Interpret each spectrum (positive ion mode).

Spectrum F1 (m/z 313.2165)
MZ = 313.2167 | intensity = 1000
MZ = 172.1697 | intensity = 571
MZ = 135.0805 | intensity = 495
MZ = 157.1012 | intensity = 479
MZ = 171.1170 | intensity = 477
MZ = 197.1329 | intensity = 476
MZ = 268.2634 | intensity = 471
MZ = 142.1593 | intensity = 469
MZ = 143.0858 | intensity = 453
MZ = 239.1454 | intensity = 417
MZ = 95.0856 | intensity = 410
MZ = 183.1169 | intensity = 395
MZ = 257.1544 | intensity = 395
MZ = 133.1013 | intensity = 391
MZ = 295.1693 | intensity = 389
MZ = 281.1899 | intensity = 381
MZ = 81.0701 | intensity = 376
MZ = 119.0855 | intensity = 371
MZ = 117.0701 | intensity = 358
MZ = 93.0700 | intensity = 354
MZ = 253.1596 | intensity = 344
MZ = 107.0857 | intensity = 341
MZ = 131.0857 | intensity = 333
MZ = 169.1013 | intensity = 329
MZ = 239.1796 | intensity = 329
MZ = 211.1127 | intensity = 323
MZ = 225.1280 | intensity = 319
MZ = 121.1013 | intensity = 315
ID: Composition C21H29O2+; not identified further. Eluted at 9.7 min.
Peak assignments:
- 81.0701 = C6H9+
- 93.0700 = C7H9+
- 95.0856 = C7H11+
- 107.0857 = C8H11+
- 117.0701 = C9H9+
- 119.0855 = C9H11+
- 121.1013 = C9H13+
- 131.0857 = C10H11+
- 133.1013 = C10H13+
- 135.0805 = C9H11O+
- 143.0858 = C11H11+
- 157.1012 = C12H13+
- 169.1013 = C13H13+
- 171.1170 = C13H15+
- 183.1169 = C14H15+
- 197.1329 = C15H17+
- 211.1127 = C15H15O+
- 225.1280 = C16H17O+
- 239.1796 = C18H23+
- 253.1596 = C18H21O+
- 257.1544 = C17H21O2+
- 281.1899 = C20H25O+
- 313.2167 = C21H29O2+ precursor

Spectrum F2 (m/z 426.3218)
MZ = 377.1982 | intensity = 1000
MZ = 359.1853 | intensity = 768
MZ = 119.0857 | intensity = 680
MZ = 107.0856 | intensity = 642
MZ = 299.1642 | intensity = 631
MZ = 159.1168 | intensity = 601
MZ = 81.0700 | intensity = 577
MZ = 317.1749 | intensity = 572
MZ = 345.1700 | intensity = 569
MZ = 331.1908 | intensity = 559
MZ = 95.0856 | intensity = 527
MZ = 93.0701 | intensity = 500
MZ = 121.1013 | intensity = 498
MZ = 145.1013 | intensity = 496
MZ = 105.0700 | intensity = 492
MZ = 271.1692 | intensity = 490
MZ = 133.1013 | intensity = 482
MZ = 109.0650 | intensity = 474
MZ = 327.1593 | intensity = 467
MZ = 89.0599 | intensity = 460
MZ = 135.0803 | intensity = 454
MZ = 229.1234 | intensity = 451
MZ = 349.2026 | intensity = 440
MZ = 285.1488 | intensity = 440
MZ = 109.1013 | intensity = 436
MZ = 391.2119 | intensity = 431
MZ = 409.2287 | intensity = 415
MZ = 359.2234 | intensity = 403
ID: C24H44NO5+; most likely C24H40O5 as [M+NH4]+. No structure assigned. Eluted at 9.7 min.
Peak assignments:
- 81.0700 = C6H9+
- 93.0701 = C7H9+
- 95.0856 = C7H11+
- 105.0700 = C8H9+
- 107.0856 = C8H11+
- 109.0650 = C7H9O+
- 109.1013 = C8H13+
- 119.0857 = C9H11+
- 121.1013 = C9H13+
- 133.1013 = C10H13+
- 135.0803 = C9H11O+
- 145.1013 = C11H13+
- 159.1168 = C12H15+
- 229.1234 = C15H17O2+

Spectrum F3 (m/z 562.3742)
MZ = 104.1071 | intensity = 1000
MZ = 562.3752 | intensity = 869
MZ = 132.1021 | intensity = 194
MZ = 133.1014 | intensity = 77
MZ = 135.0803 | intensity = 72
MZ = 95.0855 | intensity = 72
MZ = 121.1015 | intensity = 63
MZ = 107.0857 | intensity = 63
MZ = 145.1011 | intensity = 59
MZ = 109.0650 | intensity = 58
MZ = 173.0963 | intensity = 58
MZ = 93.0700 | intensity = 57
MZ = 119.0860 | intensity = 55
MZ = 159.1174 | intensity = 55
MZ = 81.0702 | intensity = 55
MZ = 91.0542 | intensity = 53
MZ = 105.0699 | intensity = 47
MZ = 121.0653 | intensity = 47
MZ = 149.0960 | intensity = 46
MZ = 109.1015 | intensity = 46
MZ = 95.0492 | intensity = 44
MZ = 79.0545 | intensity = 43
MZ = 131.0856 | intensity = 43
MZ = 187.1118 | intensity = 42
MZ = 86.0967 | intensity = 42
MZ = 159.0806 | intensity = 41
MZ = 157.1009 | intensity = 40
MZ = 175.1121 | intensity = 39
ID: [M+H]+ of C32H51NO7; a weak lead is LDGCC 22:6, CCC=CCC=CCC=CCC=CCC=CCC=CCCC(=O)OCC(O)COC(OCC[N+](C)(C)C)C(=O)[O-] or something close to it. Eluted at 9.8 min.
Peak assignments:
- 79.0545 = C6H7+
- 81.0702 = C6H9+
- 86.0967 = C5H12N+
- 91.0542 = C7H7+
- 93.0700 = C7H9+
- 95.0492 = C6H7O+
- 95.0855 = C7H11+
- 104.1071 = C5H14NO+
- 105.0699 = C8H9+
- 107.0857 = C8H11+
- 109.0650 = C7H9O+
- 109.1015 = C8H13+
- 119.0860 = C9H11+
- 121.0653 = C8H9O+
- 121.1015 = C9H13+
- 131.0856 = C10H11+
- 132.1021 = C6H14NO2+
- 133.1014 = C10H13+
- 135.0803 = C9H11O+
- 145.1011 = C11H13+
- 149.0960 = C10H13O+
- 157.1009 = C12H13+
- 159.0806 = C11H11O+
- 159.1174 = C12H15+
- 173.0963 = C12H13O+
- 187.1118 = C13H15O+
- 562.3752 = C32H52NO7+ precursor
Candidates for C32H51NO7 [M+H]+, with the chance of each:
- LDGCC 22:6, CCC=CCC=CCC=CCC=CCC=CCC=CCCC(=O)OCC(O)COC(OCC[N+](C)(C)C)C(=O)[O-] 61%
- CCC=CCC=CCC=CCC=CCC=CCC=CCCC(=O)OC(CO)COC(OCC[N+](C)(C)C)C(=O)[O-] (in silico) 3%
- something else 36%

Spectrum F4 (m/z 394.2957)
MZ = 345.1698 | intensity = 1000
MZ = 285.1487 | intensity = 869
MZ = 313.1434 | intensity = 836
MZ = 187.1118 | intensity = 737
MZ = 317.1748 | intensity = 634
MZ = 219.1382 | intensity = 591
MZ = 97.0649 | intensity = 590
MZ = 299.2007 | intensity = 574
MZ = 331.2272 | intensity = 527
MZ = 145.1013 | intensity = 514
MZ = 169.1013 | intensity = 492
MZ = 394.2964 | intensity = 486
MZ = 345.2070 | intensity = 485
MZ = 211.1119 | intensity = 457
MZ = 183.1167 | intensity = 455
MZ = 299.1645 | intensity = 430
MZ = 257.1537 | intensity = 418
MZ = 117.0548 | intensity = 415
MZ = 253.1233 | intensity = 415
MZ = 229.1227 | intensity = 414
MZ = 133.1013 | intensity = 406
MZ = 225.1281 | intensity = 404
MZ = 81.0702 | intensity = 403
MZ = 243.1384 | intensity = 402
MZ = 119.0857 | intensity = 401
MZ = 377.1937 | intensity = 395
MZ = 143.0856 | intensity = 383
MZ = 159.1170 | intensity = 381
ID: Best ion formula, uncertain: C23H40NO4+. Eluted at 9.9 min.
Peak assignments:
- 81.0702 = C6H9+
- 97.0649 = C6H9O+
- 117.0548 = C5H9O3+
- 119.0857 = C9H11+
- 133.1013 = C10H13+
- 143.0856 = C11H11+
- 145.1013 = C11H13+
- 159.1170 = C12H15+
- 169.1013 = C13H13+
- 183.1167 = C14H15+
- 187.1118 = C13H15O+
- 211.1119 = C15H15O+
- 219.1382 = C14H19O2+
- 299.2007 = C20H27O2+
- 331.2272 = C21H31O3+
- 394.2964 = C23H40NO4+ precursor

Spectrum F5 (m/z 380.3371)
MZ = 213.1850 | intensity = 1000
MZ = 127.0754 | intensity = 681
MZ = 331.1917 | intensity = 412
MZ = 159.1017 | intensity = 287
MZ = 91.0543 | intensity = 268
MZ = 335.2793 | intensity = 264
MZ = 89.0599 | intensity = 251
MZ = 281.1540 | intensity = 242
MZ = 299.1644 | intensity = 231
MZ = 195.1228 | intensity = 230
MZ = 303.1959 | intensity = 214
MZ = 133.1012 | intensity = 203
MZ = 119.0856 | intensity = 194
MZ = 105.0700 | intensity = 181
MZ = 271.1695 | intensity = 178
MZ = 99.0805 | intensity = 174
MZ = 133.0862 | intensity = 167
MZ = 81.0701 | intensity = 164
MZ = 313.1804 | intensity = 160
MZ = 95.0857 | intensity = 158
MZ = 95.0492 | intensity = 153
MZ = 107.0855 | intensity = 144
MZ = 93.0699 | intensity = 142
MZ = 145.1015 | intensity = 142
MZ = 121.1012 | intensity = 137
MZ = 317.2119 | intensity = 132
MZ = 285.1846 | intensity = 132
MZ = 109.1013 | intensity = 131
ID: Best ion formula, uncertain: C20H46NO5+. A better scan would help confirm this. Eluted at 10.2 min.
Peak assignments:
- 81.0701 = C6H9+
- 91.0543 = C7H7+
- 93.0699 = C7H9+
- 95.0492 = C6H7O+
- 95.0857 = C7H11+
- 99.0805 = C6H11O+
- 105.0700 = C8H9+
- 107.0855 = C8H11+
- 109.1013 = C8H13+
- 119.0856 = C9H11+
- 121.1012 = C9H13+
- 127.0754 = C7H11O2+
- 133.1012 = C10H13+
- 145.1015 = C11H13+
- 159.1017 = C8H15O3+
- 195.1228 = C8H19O5+
- 335.2793 = C18H39O5+

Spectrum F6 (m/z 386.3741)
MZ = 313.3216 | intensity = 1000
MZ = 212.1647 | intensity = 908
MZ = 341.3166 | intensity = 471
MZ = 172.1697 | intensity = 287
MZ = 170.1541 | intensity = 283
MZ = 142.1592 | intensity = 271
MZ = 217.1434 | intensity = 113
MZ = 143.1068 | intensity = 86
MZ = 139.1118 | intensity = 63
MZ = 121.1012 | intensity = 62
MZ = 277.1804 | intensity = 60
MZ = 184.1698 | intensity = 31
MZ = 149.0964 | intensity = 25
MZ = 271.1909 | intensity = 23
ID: Best ion formula, uncertain: C22H48N3O2+. Eluted at 10.5 min.
Peak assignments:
- 121.1012 = C9H13+
- 139.1118 = C9H15O+
- 142.1592 = C9H20N+
- 143.1068 = C8H15O2+
- 170.1541 = C10H20NO+
- 172.1697 = C10H22NO+
- 212.1647 = C12H22NO2+
- 313.3216 = C19H41N2O+
- 341.3166 = C20H41N2O2+

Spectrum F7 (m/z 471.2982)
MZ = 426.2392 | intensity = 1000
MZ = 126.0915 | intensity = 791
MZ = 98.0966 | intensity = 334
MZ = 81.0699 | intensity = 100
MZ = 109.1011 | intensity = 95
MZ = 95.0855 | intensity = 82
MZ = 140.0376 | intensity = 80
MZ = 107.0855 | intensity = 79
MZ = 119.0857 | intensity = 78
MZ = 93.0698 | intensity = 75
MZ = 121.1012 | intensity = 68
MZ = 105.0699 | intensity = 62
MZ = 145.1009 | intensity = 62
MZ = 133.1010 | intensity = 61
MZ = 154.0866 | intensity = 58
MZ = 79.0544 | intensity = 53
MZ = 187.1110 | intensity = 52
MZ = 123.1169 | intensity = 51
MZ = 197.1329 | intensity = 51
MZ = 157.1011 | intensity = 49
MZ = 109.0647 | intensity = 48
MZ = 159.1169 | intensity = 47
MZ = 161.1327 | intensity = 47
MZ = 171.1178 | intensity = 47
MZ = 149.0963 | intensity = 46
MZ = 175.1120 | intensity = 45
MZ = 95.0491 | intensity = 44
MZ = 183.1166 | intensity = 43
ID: By mass alone: 154.0866 C8H12NO2+, 145.1009 C11H13+, 133.1010 C10H13+, 126.0915 C7H12NO+, 123.1169 C9H15+, 121.1012 C9H13+, 119.0857 C9H11+, 109.1011 C8H13+, 107.0855 C8H11+, 105.0699 C8H9+, 98.0966 C6H12N+, 95.0855 C7H11+, 93.0698 C7H9+, 81.0699 C6H9+, 79.0544 C6H7+. Eluted at 10.5 min.

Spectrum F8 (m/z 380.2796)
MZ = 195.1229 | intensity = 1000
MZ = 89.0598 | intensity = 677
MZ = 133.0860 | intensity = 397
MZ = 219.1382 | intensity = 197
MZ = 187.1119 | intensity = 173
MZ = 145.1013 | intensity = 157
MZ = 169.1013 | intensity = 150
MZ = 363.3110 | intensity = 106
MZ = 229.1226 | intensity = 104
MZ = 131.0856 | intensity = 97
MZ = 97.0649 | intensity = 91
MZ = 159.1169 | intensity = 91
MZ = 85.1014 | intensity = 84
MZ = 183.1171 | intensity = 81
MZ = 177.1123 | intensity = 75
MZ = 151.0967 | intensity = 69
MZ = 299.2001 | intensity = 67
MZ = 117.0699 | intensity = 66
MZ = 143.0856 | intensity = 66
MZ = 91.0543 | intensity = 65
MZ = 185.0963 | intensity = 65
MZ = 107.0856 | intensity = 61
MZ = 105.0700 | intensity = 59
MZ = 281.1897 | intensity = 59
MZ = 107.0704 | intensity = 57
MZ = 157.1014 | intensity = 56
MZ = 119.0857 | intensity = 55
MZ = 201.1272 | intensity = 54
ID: C22H38NO4+; most likely C22H34O4 as [M+NH4]+. No structure assigned. Eluted at 10.5 min.
Peak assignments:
- 85.1014 = C6H13+
- 91.0543 = C7H7+
- 97.0649 = C6H9O+
- 105.0700 = C8H9+
- 107.0704 = C4H11O3+
- 107.0856 = C8H11+
- 117.0699 = C9H9+
- 119.0857 = C9H11+
- 131.0856 = C10H11+
- 143.0856 = C11H11+
- 145.1013 = C11H13+
- 151.0967 = C6H15O4+
- 157.1014 = C12H13+
- 159.1169 = C12H15+
- 169.1013 = C13H13+
- 183.1171 = C14H15+
- 185.0963 = C13H13O+
- 187.1119 = C13H15O+
- 201.1272 = C14H17O+
- 219.1382 = C14H19O2+
- 281.1897 = C20H25O+
- 299.2001 = C20H27O2+

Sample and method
Source given for the study: Ocean Environmental Samples
Mass spectrometer: Q Exactive
Method: Q Exactive
Project: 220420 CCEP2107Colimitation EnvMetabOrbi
